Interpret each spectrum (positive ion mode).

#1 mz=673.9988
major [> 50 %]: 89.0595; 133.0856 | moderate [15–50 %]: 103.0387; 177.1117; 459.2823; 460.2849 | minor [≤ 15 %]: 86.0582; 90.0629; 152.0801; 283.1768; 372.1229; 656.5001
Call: Low-mass fragments fit 103.0387 C4H7O3+, 89.0595 C4H9O2+. No confident formula. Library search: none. The spectrum may be mixed. Elutes at 7.6 min. Collision energy 35.

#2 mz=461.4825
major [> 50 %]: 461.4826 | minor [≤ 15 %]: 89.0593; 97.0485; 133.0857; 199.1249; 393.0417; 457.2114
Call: Low-mass fragments fit 89.0593 C4H9O2+. No confident formula. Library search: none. Elutes at 7.6 min. Collision energy 35.

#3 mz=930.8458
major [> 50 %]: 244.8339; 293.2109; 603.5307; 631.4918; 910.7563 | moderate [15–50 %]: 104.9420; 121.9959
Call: C59H112NO6+; most likely C59H108O6 as [M+NH4]+. No structure assigned. Some main peaks are unassigned, so the spectrum may be mixed. Elutes at 7.7 min. Collision energy 35.

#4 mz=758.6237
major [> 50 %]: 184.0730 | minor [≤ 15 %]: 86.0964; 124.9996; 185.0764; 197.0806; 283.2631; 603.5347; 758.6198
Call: [M+H]+ of SM 38:2;O2, C43H85N2O6P. What was isolated is the M+1 isotope of that ion. Elutes at 7.6 min. Collision energy 35.

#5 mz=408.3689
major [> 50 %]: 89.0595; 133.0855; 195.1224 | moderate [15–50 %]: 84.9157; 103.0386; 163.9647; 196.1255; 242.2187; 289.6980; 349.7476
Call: Low-mass fragments fit 103.0386 C4H7O3+, 89.0595 C4H9O2+. No confident formula. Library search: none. Elutes at 7.6 min. Collision energy 35.

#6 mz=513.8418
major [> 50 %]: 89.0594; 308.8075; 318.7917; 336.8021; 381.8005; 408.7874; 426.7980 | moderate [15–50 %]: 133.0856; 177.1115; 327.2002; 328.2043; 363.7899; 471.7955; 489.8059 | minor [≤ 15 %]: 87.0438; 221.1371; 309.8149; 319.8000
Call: Reads as inorganic or metal-containing ion. Elutes at 7.6 min. Collision energy 35.

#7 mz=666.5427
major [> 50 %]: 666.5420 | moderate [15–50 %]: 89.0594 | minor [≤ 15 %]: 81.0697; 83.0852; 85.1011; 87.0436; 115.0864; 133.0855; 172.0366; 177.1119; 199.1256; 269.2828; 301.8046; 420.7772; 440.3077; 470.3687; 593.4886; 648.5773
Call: Low-mass fragments fit 115.0864 C5H11N2O+, 89.0594 C4H9O2+, 87.0436 C4H7O2+, 85.1011 C6H13+, 83.0852 C6H11+, 81.0697 C6H9+. No confident formula. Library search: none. Elutes at 7.6 min. Collision energy 35.

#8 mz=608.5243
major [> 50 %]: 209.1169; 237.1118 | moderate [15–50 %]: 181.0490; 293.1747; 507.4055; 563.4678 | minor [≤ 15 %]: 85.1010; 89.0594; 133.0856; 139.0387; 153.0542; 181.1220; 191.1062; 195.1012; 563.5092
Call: Ion formula probably C37H70NO5+. Elutes at 7.6 min. Collision energy 35.
Assigned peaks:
  139.0387: C7H7O3+
  153.0542: C8H9O3+
  181.0490: C9H9O4+
  181.1220: C11H17O2+
  191.1062: C12H15O2+
  209.1169: C12H17O3+
  237.1118: C13H17O4+
  293.1747: C17H25O4+

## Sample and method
Sample origin: Homo sapiens
Acquired on: Obitrap ID-X Tribrid
Method: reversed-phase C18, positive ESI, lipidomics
Clinical group: deceased body donor
Decomposition stage: Skeletonised
Material: tibial bone
Time: 219 days post-mortem
Title: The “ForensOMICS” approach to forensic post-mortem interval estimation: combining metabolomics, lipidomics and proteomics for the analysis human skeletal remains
